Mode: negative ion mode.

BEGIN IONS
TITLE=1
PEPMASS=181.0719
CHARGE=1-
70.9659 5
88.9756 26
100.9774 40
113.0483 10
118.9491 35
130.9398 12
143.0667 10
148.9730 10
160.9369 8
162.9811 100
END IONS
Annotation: The ion is C6H13O6-. This scan alone may not settle the call. Much of the strong signal is not assigned to this ion. Retention 66.5 min. Collision energy 35.

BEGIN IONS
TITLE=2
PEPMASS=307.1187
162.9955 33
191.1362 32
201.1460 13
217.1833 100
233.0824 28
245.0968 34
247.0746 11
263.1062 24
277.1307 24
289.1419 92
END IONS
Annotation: Tentative composition C16H19O6-. Much of the strong signal is not assigned to this ion. Retention 62.5 min. Collision energy 35.

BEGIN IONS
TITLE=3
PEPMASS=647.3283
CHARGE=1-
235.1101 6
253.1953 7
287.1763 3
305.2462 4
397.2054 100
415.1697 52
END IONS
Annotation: Tentative composition C31H51O14-. Another ion of the same compound would help confirm this. Retention 65.6 min. Collision energy 35.

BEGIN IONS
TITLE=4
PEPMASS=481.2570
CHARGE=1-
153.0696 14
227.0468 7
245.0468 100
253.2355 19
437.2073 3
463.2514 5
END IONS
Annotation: Tentative composition C22H42O9P-. Retention 62.4 min. Collision energy 35.

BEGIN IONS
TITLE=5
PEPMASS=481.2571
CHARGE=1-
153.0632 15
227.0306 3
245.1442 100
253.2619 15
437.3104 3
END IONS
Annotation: Tentative composition C22H42O9P-. This scan alone may not settle the call. Retention 63.6 min. Collision energy 35.

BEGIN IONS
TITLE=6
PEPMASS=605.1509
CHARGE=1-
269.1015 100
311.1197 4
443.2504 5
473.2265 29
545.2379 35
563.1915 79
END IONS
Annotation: The ion is C28H29O15-. This scan alone may not settle the call. Much of the strong signal is not assigned to this ion. Retention 66.7 min. Collision energy 35.

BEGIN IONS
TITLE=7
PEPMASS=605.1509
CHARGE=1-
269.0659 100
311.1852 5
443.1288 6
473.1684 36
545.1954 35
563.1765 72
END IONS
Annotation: The ion is C28H29O15-. This scan alone may not settle the call. Much of the strong signal is not assigned to this ion. Retention 66.3 min. Collision energy 35.

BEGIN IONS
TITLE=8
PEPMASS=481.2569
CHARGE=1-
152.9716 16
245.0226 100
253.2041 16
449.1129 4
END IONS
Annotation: Tentative composition C22H42O9P-. This scan alone may not settle the call. Retention 63.2 min. Collision energy 35.

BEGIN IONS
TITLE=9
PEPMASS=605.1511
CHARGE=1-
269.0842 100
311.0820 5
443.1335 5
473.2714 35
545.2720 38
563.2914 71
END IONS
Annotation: The ion is C28H29O15-. This scan alone may not settle the call. Much of the strong signal is not assigned to this ion. Retention 65.8 min. Collision energy 35.

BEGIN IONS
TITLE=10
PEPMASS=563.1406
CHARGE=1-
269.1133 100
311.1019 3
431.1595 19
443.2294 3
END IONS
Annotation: Tentative composition C26H27O14-. Another ion of the same compound would help confirm this. Much of the strong signal is not assigned to this ion. Retention 64.8 min. Collision energy 35.

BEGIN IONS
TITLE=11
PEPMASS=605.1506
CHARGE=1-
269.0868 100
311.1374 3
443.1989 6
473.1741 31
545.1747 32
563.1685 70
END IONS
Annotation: The ion is C28H29O15-. This scan alone may not settle the call. Much of the strong signal is not assigned to this ion. Retention 62.6 min. Collision energy 35.

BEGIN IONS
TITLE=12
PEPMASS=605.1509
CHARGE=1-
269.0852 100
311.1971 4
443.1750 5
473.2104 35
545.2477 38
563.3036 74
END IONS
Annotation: The ion is C28H29O15-. This scan alone may not settle the call. Much of the strong signal is not assigned to this ion. Retention 64.9 min. Collision energy 35.

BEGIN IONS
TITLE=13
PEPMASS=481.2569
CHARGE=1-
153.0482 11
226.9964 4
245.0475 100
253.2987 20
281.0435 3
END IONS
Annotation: Tentative composition C22H42O9P-. This scan alone may not settle the call. Retention 62.9 min. Collision energy 35.

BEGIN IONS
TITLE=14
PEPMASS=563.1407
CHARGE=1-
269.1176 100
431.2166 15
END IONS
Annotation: Tentative composition C26H27O14-. This scan alone may not settle the call. Retention 66.2 min. Collision energy 35.
Candidates for C26H28O14 [M-H]-, with the chance of each: Apiin, O=c1cc(-c2ccc(O)cc2)oc2cc(OC3OC(CO)C(O)C(O)C3OC3OCC(O)(CO)C3O)cc(O)c12, p=0.21; O=c1cc(-c2ccc(O)cc2)oc2cc(OC3OC(CO)C(OC4OCC(O)(CO)C4O)C(O)C3O)cc(O)c12, p=0.05; O=c1cc(-c2ccc(OC3OC(CO)C(OC4OC(CO)C(O)C4O)C(O)C3O)cc2)oc2cc(O)cc(O)c12, p=0.05; O=c1cc(OC2OC(CO)C(O)C(O)C2OC2OCC(O)(CO)C2O)cc2oc(-c3ccc(O)cc3)cc(O)c1-2, p=0.03; lucidin 3-O-beta-primveroside, O=C1c2ccccc2C(=O)c2c1cc(OC1OC(COC3OCC(O)C(O)C3O)C(O)C(O)C1O)c(CO)c2O, p=0.03; something else, p=0.63

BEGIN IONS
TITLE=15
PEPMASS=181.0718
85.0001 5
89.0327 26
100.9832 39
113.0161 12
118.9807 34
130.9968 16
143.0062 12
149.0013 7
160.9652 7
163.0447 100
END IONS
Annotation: Tentative composition C6H13O6-. Much of the strong signal is not assigned to this ion. Retention 63.3 min. Collision energy 35.

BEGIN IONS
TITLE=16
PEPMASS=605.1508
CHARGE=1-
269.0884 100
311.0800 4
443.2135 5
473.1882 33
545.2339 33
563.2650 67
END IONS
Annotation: The ion is C28H29O15-. This scan alone may not settle the call. Much of the strong signal is not assigned to this ion. Retention 65.4 min. Collision energy 35.

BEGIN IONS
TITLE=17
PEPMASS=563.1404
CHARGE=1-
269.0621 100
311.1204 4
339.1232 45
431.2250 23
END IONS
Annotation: The ion is C26H27O14-. This scan alone may not settle the call. Retention 62.6 min. Collision energy 35.
Candidates for C26H28O14 [M-H]-, with the chance of each: Apiin, O=c1cc(-c2ccc(O)cc2)oc2cc(OC3OC(CO)C(O)C(O)C3OC3OCC(O)(CO)C3O)cc(O)c12, p=0.12; O=c1cc(-c2ccc(O)cc2)oc2cc(OC3OC(CO)C(OC4OCC(O)(CO)C4O)C(O)C3O)cc(O)c12, p=0.03; something else, p=0.85

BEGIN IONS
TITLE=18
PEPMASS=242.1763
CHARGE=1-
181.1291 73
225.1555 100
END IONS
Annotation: Tentative composition C13H24NO3-. Much of the strong signal is not assigned to this ion. Retention 62.9 min. Collision energy 35.

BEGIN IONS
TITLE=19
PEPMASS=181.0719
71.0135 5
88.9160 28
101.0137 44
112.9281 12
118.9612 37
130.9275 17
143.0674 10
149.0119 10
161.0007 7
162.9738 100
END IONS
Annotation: Tentative composition C6H13O6-. This scan alone may not settle the call. Much of the strong signal is not assigned to this ion. Retention 63.6 min. Collision energy 35.

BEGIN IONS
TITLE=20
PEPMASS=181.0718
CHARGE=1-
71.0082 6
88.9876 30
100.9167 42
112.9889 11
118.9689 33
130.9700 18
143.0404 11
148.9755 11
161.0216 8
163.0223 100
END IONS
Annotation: Tentative composition C6H13O6-. Much of the strong signal is not assigned to this ion. Retention 65.0 min. Collision energy 35.

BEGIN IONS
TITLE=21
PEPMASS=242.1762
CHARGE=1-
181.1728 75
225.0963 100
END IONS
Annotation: Tentative composition C13H24NO3-. Much of the strong signal is not assigned to this ion. Retention 62.8 min. Collision energy 35.

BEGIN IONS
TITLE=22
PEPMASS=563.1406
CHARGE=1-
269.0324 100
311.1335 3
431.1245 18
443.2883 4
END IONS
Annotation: The ion is C26H27O14-. This scan alone may not settle the call. Retention 63.6 min. Collision energy 35.

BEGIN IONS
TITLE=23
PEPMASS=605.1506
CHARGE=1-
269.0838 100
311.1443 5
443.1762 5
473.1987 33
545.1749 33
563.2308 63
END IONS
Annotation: The ion is C28H29O15-. This scan alone may not settle the call. Much of the strong signal is not assigned to this ion. Retention 63.6 min. Collision energy 35.

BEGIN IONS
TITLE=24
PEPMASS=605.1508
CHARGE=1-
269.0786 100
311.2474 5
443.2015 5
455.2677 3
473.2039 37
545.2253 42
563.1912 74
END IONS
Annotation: The ion is C28H29O15-. This scan alone may not settle the call. Much of the strong signal is not assigned to this ion. Retention 63.1 min. Collision energy 35.

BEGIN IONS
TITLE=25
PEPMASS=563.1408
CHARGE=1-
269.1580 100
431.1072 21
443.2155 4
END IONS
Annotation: Tentative composition C26H27O14-. This scan alone may not settle the call. Retention 65.6 min. Collision energy 35.

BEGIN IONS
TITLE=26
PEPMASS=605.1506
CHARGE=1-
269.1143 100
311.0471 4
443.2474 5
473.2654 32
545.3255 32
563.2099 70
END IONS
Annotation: The ion is C28H29O15-. This scan alone may not settle the call. Much of the strong signal is not assigned to this ion. Retention 64.0 min. Collision energy 35.

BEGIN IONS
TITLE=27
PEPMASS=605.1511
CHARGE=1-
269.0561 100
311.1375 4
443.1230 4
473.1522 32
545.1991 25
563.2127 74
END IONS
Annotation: The ion is C28H29O15-. This scan alone may not settle the call. Much of the strong signal is not assigned to this ion. Retention 64.4 min. Collision energy 35.

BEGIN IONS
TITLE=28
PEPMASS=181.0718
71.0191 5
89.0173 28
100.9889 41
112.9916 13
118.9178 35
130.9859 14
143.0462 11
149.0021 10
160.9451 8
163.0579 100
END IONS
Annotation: Tentative composition C6H13O6-. The spectrum may be mixed. Retention 62.9 min. Collision energy 35.

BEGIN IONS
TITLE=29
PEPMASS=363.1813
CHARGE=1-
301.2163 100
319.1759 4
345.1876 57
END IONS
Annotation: The ion is C20H27O6-. This scan alone may not settle the call. Much of the strong signal is not assigned to this ion. Retention 65.0 min. Collision energy 35.

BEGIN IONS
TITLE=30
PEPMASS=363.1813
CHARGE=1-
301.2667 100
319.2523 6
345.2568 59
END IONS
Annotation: Tentative composition C20H27O6-. Much of the strong signal is not assigned to this ion. Retention 64.9 min. Collision energy 35.

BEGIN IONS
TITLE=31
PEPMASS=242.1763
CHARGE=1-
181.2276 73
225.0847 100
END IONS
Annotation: The ion is C13H24NO3-. This scan alone may not settle the call. Much of the strong signal is not assigned to this ion. Retention 62.8 min. Collision energy 35.

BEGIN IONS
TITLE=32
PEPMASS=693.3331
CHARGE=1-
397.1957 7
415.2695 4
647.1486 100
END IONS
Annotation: Tentative composition C32H53O16-. This scan alone may not settle the call. Much of the strong signal is not assigned to this ion. Retention 65.6 min. Collision energy 35.

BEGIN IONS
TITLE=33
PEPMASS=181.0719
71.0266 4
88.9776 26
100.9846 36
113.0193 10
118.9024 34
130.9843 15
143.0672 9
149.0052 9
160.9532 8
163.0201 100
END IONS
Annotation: Tentative composition C6H13O6-. Much of the strong signal is not assigned to this ion. Retention 66.1 min. Collision energy 35.

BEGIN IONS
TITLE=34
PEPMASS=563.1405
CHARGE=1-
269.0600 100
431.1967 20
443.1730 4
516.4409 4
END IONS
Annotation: Ion C26H27O14-, likely [M-H]- of C26H28O14; structure open. This scan alone may not settle the call. Retention 63.2 min. Collision energy 35.
Candidates for C26H28O14 [M-H]-, with the chance of each: Apiin, O=c1cc(-c2ccc(O)cc2)oc2cc(OC3OC(CO)C(O)C(O)C3OC3OCC(O)(CO)C3O)cc(O)c12, p=0.15; O=c1cc(OC2OC(CO)C(O)C(O)C2OC2OCC(O)(CO)C2O)cc2oc(-c3ccc(O)cc3)cc(O)c1-2, p=0.04; O=c1cc(-c2ccc(O)cc2)oc2cc(OC3OC(CO)C(OC4OCC(O)(CO)C4O)C(O)C3O)cc(O)c12, p=0.04; lucidin 3-O-beta-primveroside, O=C1c2ccccc2C(=O)c2c1cc(OC1OC(COC3OCC(O)C(O)C3O)C(O)C(O)C1O)c(CO)c2O, p=0.03; something else, p=0.74

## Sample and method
Listed for the study as a whole: Petroselinum crispum, blank sample
Mass spectrometer: LTQ-FT (Thermo Fisher Scientific)
Run details: organism: Petroselinum crispum; treatment: greenhouse grown, 34S labeled; cultivar: Paramount; tissue: shoot
Study: LC-MS analysis of parsley
